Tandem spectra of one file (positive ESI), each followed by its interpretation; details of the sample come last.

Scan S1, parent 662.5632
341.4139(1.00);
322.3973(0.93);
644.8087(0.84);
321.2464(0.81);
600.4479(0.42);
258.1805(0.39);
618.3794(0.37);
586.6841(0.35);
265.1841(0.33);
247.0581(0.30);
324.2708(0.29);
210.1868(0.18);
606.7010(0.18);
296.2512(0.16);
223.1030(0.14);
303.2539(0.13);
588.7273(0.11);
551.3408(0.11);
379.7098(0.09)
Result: Composition C41H76NO5+; not identified further. This scan alone may not settle the call. RT = 61.8 min

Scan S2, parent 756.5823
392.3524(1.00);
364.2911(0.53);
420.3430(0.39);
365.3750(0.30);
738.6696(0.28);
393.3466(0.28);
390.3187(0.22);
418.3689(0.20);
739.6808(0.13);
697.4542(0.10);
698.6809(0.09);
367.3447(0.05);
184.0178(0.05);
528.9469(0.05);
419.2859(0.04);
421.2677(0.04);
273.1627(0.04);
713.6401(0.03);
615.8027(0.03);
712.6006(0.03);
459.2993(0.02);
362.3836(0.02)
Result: Composition C43H83NO7P+; not identified further. Class: Glycerophospholipids. This scan alone may not settle the call. (p = 0.98). RT = 61.9 min.
Peaks:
  393.3466 C29H45+
  420.3430 C26H46NO3+

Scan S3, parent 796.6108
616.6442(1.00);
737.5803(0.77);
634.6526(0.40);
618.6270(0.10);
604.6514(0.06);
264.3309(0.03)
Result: Tentative composition C44H88NNaO7P+. This scan alone may not settle the call. RT = 62.1 min

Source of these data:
Sample origin: Homo sapiens
Acquired on: LTQ Orbitrap Velos
Strain: Calu-3
Material: cultured lung cells, lipid extract
Extract: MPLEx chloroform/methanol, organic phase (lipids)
Treatment: pandemic H1N1 influenza virus (Cal04)
Time: 24 h
Method: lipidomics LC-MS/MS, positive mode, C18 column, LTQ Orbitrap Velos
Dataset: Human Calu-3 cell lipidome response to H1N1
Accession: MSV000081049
